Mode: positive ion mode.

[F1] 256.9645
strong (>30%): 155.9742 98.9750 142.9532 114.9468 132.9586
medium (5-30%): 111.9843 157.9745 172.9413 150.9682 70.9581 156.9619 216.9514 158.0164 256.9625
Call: Likely inorganic or metal-containing ion. Retention time: 13.7 min.

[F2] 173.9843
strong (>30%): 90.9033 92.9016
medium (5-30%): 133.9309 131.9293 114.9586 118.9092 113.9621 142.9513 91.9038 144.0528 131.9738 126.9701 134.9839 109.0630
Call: Likely inorganic or metal-containing ion. Retention time: 13.7 min.

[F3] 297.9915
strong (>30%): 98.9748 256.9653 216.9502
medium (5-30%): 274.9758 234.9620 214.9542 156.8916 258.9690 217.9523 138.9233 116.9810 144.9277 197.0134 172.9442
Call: Likely inorganic or metal-containing ion. Retention time: 13.7 min.

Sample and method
Acquired on: impact
Sample metadata: time: 72 h; run type: medium control; medium: Winstanley artificial sputum medium; setting: static 24-well plate, 37 C
Dataset: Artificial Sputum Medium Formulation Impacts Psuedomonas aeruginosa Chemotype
